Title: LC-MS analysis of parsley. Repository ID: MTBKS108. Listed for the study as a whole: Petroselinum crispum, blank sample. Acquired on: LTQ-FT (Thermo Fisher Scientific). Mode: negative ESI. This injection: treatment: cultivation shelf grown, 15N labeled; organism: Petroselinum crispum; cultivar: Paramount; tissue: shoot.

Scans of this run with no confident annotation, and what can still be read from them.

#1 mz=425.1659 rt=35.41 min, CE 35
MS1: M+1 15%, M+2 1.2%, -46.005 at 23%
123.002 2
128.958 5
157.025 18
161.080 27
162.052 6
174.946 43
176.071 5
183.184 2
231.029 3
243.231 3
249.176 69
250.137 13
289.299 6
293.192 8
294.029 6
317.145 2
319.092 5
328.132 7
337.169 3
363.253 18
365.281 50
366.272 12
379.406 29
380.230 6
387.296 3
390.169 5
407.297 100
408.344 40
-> Ion formula probably C17H29O12-. This scan alone may not settle the call. Much of the strong signal is not assigned to this ion.

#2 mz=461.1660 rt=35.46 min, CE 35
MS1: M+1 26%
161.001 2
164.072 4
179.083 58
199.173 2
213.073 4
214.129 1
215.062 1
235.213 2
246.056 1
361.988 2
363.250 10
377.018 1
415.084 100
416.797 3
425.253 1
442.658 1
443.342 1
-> Ion formula probably C20H29O12-. This scan alone may not settle the call. Much of the strong signal is not assigned to this ion.

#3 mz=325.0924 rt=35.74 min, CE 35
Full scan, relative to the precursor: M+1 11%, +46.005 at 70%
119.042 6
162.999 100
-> Ion formula probably C15H17O8-. This ion alone may not settle the call. Much of the strong signal is not assigned to this ion.

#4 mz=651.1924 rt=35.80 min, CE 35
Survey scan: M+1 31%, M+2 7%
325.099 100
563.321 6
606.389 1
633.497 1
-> Ion formula C30H35O16-; adduct and structure open. This scan alone may not settle the call. Much of the strong signal is not assigned to this ion.

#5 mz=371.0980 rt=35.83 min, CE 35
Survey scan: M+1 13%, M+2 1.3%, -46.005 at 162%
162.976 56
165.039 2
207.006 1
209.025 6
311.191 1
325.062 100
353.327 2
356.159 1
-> Ion formula probably C16H19O10-. This scan alone may not settle the call. Much of the strong signal is not assigned to this ion.

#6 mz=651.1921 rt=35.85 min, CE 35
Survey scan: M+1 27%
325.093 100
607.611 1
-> Ion formula probably C30H35O16-. This scan alone may not settle the call. Estimated probability 0.78.
Peak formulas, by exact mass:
325.093 C15H17O8-

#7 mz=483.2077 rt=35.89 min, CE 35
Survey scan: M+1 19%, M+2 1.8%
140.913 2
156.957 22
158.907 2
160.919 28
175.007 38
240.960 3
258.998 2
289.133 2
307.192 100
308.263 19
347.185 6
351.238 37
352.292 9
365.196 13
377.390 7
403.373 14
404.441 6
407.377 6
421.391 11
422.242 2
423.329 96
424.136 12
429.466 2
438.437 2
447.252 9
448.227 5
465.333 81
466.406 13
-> Ion formula probably C20H35O13-. This scan alone may not settle the call. Much of the strong signal is not assigned to this ion.

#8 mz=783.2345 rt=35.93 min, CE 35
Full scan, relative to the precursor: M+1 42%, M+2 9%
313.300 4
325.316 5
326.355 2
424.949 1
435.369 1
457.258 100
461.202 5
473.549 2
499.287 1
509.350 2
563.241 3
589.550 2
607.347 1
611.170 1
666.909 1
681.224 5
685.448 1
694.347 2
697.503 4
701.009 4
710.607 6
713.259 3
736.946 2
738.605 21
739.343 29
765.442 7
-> Ion formula probably C35H43O20-. Estimated probability 0.57.
Peak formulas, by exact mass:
461.202 C21H33O11-
457.258 C27H37O6-

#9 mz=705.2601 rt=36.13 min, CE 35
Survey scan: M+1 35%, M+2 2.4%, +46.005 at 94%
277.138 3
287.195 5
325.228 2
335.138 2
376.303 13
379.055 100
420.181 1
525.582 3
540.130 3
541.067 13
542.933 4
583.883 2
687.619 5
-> Ion formula probably C31H45O18-. This ion alone may not settle the call.

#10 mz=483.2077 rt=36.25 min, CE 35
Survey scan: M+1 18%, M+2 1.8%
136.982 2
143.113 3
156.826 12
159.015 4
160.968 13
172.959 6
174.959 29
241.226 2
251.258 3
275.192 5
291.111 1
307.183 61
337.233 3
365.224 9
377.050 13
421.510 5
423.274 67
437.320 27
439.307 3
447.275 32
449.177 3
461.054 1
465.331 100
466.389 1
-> Ion formula C20H35O13-; adduct and structure open. This scan alone may not settle the call. Much of the strong signal is not assigned to this ion.

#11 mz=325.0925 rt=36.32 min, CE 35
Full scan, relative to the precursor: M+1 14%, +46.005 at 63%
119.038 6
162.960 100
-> Ion formula probably C15H17O8-. This ion alone may not settle the call. Much of the strong signal is not assigned to this ion.

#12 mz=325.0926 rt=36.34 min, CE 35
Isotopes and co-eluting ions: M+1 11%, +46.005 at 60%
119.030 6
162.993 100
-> Ion formula probably C15H17O8-. This ion alone may not settle the call. Much of the strong signal is not assigned to this ion.

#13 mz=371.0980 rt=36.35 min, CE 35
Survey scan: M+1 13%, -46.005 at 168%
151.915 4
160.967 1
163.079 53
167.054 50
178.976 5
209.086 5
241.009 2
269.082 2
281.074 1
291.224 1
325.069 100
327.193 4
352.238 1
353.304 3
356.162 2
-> Ion formula probably C16H19O10-. This scan alone may not settle the call. Much of the strong signal is not assigned to this ion.

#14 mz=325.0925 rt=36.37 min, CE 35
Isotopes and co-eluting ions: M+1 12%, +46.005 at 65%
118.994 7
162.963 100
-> Ion formula probably C15H17O8-. This ion alone may not settle the call. Much of the strong signal is not assigned to this ion.

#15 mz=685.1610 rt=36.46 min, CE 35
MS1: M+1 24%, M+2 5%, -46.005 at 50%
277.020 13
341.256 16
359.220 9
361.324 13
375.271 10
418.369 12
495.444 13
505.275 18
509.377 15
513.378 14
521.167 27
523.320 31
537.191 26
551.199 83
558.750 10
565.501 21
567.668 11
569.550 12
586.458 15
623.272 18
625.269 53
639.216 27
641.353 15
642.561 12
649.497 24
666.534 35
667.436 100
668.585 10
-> Ion formula probably C29H33O19-. This scan alone may not settle the call. Much of the strong signal is not assigned to this ion.

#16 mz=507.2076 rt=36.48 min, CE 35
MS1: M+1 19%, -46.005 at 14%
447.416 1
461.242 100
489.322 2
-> Ion formula C22H35O13-; adduct and structure open. This scan alone may not settle the call. Much of the strong signal is not assigned to this ion.

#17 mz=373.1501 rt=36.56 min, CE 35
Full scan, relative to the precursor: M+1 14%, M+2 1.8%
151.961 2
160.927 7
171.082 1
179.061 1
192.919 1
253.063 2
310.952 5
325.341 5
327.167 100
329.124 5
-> Ion formula probably C17H25O9-. This scan alone may not settle the call. Much of the strong signal is not assigned to this ion.

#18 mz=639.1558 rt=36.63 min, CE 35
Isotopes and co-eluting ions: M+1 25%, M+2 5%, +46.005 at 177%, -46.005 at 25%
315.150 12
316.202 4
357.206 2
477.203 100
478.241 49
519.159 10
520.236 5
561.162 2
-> Ion formula probably C28H31O17-. This ion alone may not settle the call. Much of the strong signal is not assigned to this ion.

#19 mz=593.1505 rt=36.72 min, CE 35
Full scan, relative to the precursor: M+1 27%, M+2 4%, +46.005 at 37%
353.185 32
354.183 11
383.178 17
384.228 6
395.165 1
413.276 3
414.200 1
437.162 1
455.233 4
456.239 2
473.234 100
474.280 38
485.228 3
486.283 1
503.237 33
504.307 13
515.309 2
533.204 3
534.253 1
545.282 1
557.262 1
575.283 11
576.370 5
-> Ion formula probably C27H29O15-. This scan alone may not settle the call. Much of the strong signal is not assigned to this ion.
